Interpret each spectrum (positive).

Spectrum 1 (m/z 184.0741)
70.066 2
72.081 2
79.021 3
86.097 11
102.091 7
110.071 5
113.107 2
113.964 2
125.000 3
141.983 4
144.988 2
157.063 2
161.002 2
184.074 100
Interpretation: Best ion formula, uncertain: C5H15NO4P+. This scan alone may not settle the call. Retention 0.7 min.
Peak assignments: 70.066 C4H8N+ | 72.081 C4H10N+ | 86.097 C5H12N+ | 102.091 C5H12NO+ | 125.000 C2H6O4P+ | 157.063 C4H14O4P+ | 184.074 C5H15NO4P+ (precursor)

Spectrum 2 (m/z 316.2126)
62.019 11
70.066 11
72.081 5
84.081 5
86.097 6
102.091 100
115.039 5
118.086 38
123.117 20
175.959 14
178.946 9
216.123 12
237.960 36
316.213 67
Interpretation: Likely formula C16H29NO5 ([M+H]+, ion C16H30NO5+). Retention 0.7 min.
Ranked candidates for C16H29NO5 [M+H]+: 0.21 COC(=O)CCC(=O)OCCN1C(C)(C)CC(O)CC1(C)C | 0.09 C=C(CC(=O)OC)OOCCN1C(C)(C)CC(O)CC1(C)C | 0.04 CC1(C)CC(O)CC(C)(C)N1CCOC(=O)CCCC(=O)O (in silico) | 0.66 not listed
Peak assignments: 70.066 C4H8N+ | 72.081 C4H10N+ | 84.081 C5H10N+ | 86.097 C5H12N+ | 102.091 C5H12NO+ | 115.039 C5H7O3+ | 118.086 C5H12NO2+ | 123.117 C9H15+ | 216.123 C10H18NO4+ | 316.213 C16H30NO5+ (precursor)

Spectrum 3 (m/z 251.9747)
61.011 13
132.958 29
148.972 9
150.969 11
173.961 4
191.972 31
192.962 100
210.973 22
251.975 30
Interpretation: Reads as inorganic or metal-containing ion. Retention 0.7 min.

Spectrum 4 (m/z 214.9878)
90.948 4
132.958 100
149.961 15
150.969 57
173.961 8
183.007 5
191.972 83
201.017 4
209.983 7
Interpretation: Reads as inorganic or metal-containing ion. Retention 0.7 min.

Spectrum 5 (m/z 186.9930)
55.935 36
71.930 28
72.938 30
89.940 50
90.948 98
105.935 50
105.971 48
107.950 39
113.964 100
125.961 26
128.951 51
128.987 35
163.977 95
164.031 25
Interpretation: Reads as inorganic or metal-containing ion. Retention 0.7 min.

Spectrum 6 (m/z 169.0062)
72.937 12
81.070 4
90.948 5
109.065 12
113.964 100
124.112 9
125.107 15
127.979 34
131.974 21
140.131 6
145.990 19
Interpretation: Probably not a sample metabolite as such: iron adduct ion, FeC5H9N2O+. Retention 0.7 min.

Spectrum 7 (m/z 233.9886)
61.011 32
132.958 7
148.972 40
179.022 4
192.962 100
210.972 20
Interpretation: Reads as inorganic or metal-containing ion. Retention 0.7 min.

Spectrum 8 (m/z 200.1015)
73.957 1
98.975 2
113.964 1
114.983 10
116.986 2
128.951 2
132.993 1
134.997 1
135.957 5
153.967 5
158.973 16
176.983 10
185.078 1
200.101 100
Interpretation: Reads as inorganic or metal-containing ion. Retention 0.7 min.

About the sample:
Mass spectrometer: Q Exactive
Preparation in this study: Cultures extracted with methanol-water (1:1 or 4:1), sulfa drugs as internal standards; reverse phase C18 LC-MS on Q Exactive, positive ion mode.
Sample metadata: medium: PBS 1x enriched with chemical compounds; run type: medium control; time: 120 h; method: reverse phase C18, positive mode, Q Exactive; setting: anaerobic; extract: methanol-water 1:1
Dataset: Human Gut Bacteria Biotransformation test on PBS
